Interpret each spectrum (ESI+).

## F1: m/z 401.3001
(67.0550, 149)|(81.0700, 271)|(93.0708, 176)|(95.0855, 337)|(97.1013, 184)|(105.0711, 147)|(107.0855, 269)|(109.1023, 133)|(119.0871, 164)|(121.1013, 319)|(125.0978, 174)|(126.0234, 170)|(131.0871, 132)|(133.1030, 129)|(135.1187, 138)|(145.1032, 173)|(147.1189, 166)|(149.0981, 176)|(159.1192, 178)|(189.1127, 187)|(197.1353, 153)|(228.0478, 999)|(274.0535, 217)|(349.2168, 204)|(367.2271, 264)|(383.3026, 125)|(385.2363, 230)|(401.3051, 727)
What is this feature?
Small ions: 121.1013 C9H13+, 109.1023 C8H13+, 107.0855 C8H11+, 97.1013 C7H13+, 95.0855 C7H11+, 93.0708 C7H9+, 81.0700 C6H9+, 67.0550 C5H7+. It comes off at 3.7 min.

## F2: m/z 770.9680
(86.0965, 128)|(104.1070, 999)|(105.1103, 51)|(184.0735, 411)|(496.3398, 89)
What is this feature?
Small ions: 104.1070 C5H14NO+, 86.0965 C5H12N+. It comes off at 5.2 min.

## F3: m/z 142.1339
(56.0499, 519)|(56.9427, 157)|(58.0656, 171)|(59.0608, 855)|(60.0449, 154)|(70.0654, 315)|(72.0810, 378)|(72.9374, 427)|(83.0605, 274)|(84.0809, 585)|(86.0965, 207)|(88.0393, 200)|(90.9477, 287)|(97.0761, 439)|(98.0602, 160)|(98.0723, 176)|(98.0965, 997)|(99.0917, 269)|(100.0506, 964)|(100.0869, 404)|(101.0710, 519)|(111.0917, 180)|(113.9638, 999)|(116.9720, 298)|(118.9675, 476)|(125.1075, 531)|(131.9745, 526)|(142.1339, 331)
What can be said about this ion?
Composition C7H16N3+; not identified further. It comes off at 7.7 min.
Fragment ions: m/z 142.1339 C7H16N3+ (precursor); m/z 125.1075 C7H13N2+ (NH3 lost); m/z 111.0917 C6H11N2+ (CH5N lost); m/z 100.0869 C4H10N3+ (C3H6 lost); m/z 99.0917 C5H11N2+ (C2H5N lost); m/z 98.0965 C6H12N+ (CH4N2 lost); m/z 98.0723 C4H8N3+ (C3H8 lost); m/z 97.0761 C5H9N2+ (C2H7N lost); m/z 86.0965 C5H12N+ (C2H4N2 lost); m/z 84.0809 C5H10N+ (C2H6N2 lost); m/z 83.0605 C4H7N2+ (C3H9N lost); m/z 72.0810 C4H10N+ (C3H6N2 lost); m/z 70.0654 C4H8N+ (C3H8N2 lost); m/z 59.0608 C2H7N2+ (C5H9N lost); m/z 58.0656 C3H8N+ (C4H8N2 lost); m/z 56.0499 C3H6N+ (C4H10N2 lost)

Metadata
Source: Mus musculus
MS platform: Q-Exactive
Study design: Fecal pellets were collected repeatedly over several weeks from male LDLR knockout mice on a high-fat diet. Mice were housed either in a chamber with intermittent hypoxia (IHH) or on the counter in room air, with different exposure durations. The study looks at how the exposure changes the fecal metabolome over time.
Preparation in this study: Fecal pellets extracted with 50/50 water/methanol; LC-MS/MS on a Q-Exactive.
Genotype: LDLR knockout
Dose: 4 weeks
Setting: On counter
Material: feces
Extract: 50/50 water/methanol
Medium: high-fat diet
Treatment: room air control
Latitude and longitude as deposited: 32.84 N, 117.26 W
Cage: 11
Time: collection 9
Title: Mouse Fecal Metabolites
